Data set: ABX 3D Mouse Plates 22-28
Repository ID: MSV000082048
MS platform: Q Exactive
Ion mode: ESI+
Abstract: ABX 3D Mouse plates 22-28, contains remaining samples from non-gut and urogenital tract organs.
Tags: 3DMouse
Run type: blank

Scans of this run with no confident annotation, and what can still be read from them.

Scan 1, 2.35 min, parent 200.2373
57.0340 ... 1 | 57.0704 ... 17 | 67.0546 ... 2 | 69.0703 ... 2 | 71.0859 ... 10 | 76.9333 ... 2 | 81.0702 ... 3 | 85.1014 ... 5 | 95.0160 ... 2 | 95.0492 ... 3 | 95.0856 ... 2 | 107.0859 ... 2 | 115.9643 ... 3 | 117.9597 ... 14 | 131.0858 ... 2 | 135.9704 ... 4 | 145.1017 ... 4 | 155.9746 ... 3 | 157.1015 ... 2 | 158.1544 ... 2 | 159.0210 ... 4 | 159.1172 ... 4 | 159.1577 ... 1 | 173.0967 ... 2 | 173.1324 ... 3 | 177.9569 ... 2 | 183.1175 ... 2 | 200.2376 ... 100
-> Composition C13H30N+; not identified further.

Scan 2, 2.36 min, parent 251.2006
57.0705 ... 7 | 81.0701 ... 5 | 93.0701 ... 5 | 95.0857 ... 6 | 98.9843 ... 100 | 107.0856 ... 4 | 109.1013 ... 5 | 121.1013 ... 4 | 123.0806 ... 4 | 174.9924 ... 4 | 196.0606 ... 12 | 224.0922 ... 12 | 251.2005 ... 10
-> Composition C16H27O2+; not identified further. Some main peaks are unassigned, so the spectrum may be mixed.

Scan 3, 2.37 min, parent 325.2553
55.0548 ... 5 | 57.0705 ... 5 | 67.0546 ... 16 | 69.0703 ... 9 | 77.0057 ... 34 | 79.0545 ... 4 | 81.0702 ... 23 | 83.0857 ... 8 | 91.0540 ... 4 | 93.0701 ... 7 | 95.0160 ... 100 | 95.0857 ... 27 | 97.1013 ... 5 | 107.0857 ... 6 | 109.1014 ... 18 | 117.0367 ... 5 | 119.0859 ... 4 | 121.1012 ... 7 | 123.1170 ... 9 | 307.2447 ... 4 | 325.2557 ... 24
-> By mass alone: 109.1014 C8H13+, 95.0857 C7H11+, 81.0702 C6H9+, 69.0703 C5H9+, 67.0546 C5H7+.

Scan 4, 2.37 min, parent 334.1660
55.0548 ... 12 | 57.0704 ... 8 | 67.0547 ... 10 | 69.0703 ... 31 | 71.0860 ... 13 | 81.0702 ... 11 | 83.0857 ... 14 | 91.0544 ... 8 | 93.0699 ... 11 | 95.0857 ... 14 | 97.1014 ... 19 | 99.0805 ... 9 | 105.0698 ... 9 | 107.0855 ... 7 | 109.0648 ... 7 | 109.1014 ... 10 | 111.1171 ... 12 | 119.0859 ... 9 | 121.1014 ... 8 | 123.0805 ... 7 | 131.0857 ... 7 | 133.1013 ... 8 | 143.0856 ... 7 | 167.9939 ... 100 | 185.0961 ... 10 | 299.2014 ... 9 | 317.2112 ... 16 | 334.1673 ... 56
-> By mass alone: 97.1014 C7H13+, 95.0857 C7H11+, 83.0857 C6H11+, 71.0860 C5H11+, 69.0703 C5H9+.

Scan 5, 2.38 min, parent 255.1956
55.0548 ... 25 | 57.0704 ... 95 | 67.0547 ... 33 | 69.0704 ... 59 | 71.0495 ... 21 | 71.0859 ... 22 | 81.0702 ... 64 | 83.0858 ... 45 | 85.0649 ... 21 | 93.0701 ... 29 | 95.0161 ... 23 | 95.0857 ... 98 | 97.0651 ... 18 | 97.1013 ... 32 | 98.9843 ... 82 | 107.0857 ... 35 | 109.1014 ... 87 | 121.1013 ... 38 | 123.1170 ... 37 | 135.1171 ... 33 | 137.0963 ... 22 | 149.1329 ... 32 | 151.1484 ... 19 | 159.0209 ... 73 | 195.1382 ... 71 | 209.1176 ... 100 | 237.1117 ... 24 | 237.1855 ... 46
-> Losses from the precursor: H2O to 237.1855. Fragments: 195.1382 C12H19O2+, 109.1014 C8H13+, 95.0857 C7H11+, 81.0702 C6H9+, 69.0704 C5H9+, 57.0704 C4H9+. Likely formula C15H26O3 ([M+H]+, ion C15H27O3+). Estimated probability 0.85.
Chance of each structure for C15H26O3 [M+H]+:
6-Acetoxydihydrotheaspirane, CC(=O)OC1(C)CCCC(C)(C)C12CCC(C)O2: 15%
Oxacyclohexadecane-2,13-dione, O=C1CCCCCCCCCCC(=O)OCCC1: 3%
something else: 82%

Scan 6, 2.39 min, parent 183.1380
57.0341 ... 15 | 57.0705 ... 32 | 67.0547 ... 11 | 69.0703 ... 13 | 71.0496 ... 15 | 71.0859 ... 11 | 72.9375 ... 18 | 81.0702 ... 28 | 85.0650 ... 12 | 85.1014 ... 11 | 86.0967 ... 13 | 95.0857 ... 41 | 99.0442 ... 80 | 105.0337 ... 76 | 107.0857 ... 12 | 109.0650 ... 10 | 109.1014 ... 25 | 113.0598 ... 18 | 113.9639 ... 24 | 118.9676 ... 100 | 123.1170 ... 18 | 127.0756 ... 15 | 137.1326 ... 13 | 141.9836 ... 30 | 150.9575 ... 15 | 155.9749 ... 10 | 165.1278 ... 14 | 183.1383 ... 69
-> Losses from the precursor: H2O to 165.1278, CH2O2 to 137.1326, C4H8 to 127.0756, C2H4O2 to 123.1170. By mass alone: 109.1014 C8H13+, 99.0442 C5H7O2+, 95.0857 C7H11+, 81.0702 C6H9+, 57.0705 C4H9+.

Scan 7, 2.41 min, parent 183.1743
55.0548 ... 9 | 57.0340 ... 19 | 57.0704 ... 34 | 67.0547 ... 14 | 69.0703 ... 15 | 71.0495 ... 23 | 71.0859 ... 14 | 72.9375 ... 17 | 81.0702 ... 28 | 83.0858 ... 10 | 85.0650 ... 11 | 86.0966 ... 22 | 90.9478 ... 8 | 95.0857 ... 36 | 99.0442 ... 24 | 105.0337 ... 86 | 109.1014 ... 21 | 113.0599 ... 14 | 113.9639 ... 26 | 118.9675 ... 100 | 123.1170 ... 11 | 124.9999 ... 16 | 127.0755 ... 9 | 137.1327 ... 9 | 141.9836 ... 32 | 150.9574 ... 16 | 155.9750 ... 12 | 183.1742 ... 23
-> By mass alone: 109.1014 C8H13+, 95.0857 C7H11+, 81.0702 C6H9+, 71.0495 C4H7O+, 57.0704 C4H9+.

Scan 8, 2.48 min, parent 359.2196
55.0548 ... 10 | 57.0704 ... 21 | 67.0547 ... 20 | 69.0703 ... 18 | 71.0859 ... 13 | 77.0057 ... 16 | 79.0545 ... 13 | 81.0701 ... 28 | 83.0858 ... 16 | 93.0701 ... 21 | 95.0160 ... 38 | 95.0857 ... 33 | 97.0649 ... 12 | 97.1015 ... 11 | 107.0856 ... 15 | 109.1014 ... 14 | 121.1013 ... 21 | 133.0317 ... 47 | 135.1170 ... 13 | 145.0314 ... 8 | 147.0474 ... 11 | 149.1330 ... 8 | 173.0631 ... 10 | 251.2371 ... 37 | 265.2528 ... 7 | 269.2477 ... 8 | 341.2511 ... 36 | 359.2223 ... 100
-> By mass alone: 121.1013 C9H13+, 95.0857 C7H11+, 93.0701 C7H9+, 81.0701 C6H9+, 57.0704 C4H9+.

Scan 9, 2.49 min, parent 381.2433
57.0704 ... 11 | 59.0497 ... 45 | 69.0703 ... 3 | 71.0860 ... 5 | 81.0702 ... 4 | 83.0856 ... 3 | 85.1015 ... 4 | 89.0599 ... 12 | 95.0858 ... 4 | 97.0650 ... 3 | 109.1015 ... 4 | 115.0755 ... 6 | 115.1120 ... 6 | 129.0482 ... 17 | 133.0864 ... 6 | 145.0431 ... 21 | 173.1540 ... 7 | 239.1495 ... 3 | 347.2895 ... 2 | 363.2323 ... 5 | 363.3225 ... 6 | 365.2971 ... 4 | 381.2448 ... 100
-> Losses from the precursor: H2O to 363.2323. By mass alone: 173.1540 C10H21O2+, 115.1120 C7H15O+, 89.0599 C4H9O2+, 59.0497 C3H7O+, 57.0704 C4H9+. Commonly read as 89.0599 (polyethylene glycol unit), though other structures fit.

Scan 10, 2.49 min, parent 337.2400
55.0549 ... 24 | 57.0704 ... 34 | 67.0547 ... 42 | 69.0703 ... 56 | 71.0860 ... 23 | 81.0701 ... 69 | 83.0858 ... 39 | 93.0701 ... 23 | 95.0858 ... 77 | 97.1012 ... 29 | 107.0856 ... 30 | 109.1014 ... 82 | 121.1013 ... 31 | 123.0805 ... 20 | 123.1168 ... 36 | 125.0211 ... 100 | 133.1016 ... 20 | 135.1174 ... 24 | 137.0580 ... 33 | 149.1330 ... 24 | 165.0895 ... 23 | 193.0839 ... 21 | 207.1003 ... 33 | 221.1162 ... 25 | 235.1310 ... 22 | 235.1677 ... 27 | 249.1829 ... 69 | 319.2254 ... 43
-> By mass alone: 109.1014 C8H13+, 95.0858 C7H11+, 81.0701 C6H9+, 69.0703 C5H9+, 67.0547 C5H7+.

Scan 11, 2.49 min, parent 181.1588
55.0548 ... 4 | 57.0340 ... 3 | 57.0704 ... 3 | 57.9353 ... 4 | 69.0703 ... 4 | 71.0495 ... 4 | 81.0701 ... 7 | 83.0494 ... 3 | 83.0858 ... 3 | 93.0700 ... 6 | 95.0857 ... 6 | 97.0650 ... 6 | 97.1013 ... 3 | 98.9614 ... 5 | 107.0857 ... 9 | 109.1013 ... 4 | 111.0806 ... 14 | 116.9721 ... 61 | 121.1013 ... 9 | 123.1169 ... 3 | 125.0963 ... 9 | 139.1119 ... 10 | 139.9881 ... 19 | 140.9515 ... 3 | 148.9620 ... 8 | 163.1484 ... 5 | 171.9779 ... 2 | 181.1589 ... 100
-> Losses from the precursor: C3H6 to 139.1119, C4H8 to 125.0963. Peaks explained: 139.1119 C9H15O+, 125.0963 C8H13O+, 111.0806 C7H11O+. Likely formula C12H20O ([M+H]+, ion C12H21O+).

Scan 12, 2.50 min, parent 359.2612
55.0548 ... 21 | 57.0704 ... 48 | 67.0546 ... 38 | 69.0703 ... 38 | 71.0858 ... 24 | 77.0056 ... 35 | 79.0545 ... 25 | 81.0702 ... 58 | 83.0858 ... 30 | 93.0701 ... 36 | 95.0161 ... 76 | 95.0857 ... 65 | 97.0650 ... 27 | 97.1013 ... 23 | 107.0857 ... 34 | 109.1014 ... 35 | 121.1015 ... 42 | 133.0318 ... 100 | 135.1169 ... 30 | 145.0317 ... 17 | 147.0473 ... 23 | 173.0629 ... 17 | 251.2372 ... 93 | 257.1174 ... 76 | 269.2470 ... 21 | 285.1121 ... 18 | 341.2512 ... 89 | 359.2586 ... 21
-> Losses from the precursor: H2O to 341.2512. Candidate ion formulas, none certain: C20H39O3S+ (94% of fragment height). If C20H39O3S+: fragments: 341.2512 C20H37O2S+, 251.2372 C17H31O+, 133.0318 C5H9O2S+, 95.0857 C7H11+, 95.0161 C2H7O2S+, 81.0702 C6H9+.

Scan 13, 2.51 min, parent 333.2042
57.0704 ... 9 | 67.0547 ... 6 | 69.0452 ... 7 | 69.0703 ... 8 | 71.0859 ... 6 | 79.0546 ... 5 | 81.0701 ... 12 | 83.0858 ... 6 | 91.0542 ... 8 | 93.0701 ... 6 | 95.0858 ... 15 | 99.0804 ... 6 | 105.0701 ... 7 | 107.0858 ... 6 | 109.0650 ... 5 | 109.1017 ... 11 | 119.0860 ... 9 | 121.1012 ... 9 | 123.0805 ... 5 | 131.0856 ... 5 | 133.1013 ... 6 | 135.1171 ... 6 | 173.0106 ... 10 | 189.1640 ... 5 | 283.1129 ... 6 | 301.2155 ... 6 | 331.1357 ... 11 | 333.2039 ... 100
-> Likely formula C18H30O4 ([M+Na]+, ion C18H30NaO4+). Estimated probability 0.75.

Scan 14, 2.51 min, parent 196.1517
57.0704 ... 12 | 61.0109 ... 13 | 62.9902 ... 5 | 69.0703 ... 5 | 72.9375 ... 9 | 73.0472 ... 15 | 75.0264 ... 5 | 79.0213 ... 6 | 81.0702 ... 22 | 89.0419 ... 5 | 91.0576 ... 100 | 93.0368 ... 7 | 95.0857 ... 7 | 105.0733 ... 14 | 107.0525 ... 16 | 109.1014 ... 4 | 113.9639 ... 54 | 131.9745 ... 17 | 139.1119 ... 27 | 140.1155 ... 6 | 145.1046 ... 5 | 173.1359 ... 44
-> Not annotated.

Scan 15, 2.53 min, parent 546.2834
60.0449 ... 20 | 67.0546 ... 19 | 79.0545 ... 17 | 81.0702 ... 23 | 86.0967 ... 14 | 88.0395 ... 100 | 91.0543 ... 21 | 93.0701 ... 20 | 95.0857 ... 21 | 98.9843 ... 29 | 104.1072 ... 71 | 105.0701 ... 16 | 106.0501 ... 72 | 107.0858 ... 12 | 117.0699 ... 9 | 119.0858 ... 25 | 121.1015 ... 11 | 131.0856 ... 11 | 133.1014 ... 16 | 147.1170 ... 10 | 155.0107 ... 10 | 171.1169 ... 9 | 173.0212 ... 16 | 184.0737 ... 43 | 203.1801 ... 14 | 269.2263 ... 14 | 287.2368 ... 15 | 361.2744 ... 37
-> Assigned ions: 106.0501 C3H8NO3+, 104.1072 C5H14NO+, 88.0395 C3H6NO2+. A weak lead: LPS 20:4, C26H44NO9P, [M+H]+. Estimated probability 0.61.

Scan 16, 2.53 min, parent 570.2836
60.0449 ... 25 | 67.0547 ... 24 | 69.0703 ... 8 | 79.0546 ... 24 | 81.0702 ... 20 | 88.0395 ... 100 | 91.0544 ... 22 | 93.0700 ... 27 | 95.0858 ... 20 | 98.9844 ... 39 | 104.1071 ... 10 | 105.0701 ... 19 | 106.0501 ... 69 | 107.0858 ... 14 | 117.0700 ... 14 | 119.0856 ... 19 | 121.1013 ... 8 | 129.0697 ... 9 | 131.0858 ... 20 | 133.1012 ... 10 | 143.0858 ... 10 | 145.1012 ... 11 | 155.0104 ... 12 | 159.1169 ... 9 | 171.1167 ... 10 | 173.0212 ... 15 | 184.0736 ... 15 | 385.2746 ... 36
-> A weak lead: LPS 22:6, C28H44NO9P, [M+H]+. Estimated probability 0.59.

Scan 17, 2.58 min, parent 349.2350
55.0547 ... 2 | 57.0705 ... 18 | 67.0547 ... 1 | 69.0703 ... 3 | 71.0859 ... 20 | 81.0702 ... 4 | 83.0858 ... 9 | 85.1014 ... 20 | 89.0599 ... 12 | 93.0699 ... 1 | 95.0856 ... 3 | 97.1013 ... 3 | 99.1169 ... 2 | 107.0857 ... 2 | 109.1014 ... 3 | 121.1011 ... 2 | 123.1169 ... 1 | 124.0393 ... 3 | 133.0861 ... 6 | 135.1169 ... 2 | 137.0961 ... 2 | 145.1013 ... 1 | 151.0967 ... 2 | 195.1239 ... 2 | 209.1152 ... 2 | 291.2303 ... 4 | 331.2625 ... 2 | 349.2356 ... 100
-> Main product ions: 85.1014 C6H13+, 71.0859 C5H11+, 57.0705 C4H9+. Likely formula C19H34O4 ([M+Na]+, ion C19H34NaO4+). Estimated probability 0.73.

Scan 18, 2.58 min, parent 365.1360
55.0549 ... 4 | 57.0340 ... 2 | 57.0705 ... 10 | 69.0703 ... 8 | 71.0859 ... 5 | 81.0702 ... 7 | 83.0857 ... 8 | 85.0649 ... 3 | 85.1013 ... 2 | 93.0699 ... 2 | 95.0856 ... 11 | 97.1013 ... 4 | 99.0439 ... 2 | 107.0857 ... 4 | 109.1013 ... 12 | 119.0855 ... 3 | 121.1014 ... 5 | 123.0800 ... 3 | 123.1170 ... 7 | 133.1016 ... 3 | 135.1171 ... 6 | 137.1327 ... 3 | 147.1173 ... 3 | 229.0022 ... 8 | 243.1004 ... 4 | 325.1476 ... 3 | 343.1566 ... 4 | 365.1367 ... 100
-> Fragments: 109.1013 C8H13+, 95.0856 C7H11+, 83.0857 C6H11+, 81.0702 C6H9+, 69.0703 C5H9+, 57.0705 C4H9+. Tentative composition C20H22NaO5+. Estimated probability 0.63.

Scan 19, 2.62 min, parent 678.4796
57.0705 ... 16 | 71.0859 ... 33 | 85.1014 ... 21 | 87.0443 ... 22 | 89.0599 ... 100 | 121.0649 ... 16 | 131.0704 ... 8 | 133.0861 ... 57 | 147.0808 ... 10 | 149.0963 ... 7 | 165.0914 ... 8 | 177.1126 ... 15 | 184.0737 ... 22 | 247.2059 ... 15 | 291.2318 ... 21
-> [M+NH4]+ of C35H64O11; a weak lead is CC(C)CCCCCCc1ccc(OCCOCCOCCOCCOCCOCCOCCOCCOCCOCCO)cc1 or something close to it. Class: Phenol ethers. Estimated probability 0.52.
Chance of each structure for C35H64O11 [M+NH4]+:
CCCCCCCCCc1ccc(OCCOCCOCCOCCOCCOCCOCCOCCOCCOCCO)cc1: 29%
CCCCCCC(C)(C)c1ccc(OCCOCCOCCOCCOCCOCCOCCOCCOCCOCCO)cc1: 14%
CC(C)C(C)CC(C)(C)c1ccc(OCCOCCOCCOCCOCCOCCOCCOCCOCCOCCO)cc1: 6%
CC(C)CCCCCCc1ccc(OCCOCCOCCOCCOCCOCCOCCOCCOCCOCCO)cc1: 3%
something else: 48%
